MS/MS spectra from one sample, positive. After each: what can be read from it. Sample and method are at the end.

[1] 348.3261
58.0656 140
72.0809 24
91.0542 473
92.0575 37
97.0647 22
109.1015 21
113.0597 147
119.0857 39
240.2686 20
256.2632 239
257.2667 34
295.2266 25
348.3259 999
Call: Ion C23H42NO+, likely [M]+ of C23H42NO; structure open. Class: Benzene and substituted derivatives. Elutes at 4.3 min.
Peak assignments: 58.0656 C3H8N+ | 72.0809 C4H10N+ | 91.0542 C7H7+ | 97.0647 C6H9O+ | 109.1015 C8H13+ | 119.0857 C9H11+ | 240.2686 C16H34N+ | 256.2632 C16H34NO+ (C7H8 lost) | 348.3259 C23H42NO+ precursor
Candidates for C23H42NO [M]+, with the chance of each: CCCCCCCCCCCCC(O)C[N+](C)(C)Cc1ccccc1 (in silico) 0.08 | CC(O)CCCCCCCCCCCC[N+](C)(C)Cc1ccccc1 (in silico) 0.03 | not listed 0.89

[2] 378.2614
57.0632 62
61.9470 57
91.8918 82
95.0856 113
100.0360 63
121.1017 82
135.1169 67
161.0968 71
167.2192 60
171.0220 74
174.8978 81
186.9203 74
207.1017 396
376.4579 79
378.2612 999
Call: Best ion formula, uncertain: C20H37NNaO4+. This scan alone may not settle the call. Elutes at 4.3 min.
Peak assignments: 95.0856 C7H11+ | 100.0360 C2H7NNaO2+ | 121.1017 C9H13+ | 135.1169 C10H15+ | 161.0968 C11H13O+ | 207.1017 C12H15O3+ | 378.2612 C20H37NNaO4+ precursor

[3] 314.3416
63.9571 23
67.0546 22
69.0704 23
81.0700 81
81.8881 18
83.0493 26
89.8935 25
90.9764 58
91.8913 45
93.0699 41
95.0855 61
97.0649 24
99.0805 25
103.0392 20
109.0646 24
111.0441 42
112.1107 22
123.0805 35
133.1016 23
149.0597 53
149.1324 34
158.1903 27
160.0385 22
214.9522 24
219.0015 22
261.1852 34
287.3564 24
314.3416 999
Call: Best ion formula, uncertain: C20H44NO+. Elutes at 4.3 min.

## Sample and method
Sample origin: Homo sapiens
Mass spectrometer: Q Exactive
Study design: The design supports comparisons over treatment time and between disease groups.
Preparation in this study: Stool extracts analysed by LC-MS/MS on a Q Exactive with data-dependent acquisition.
Run details: material: feces; time: week 14; clinical group: ulcerative colitis
Study: Untargeted Metabolomics Samples UCSD
Repository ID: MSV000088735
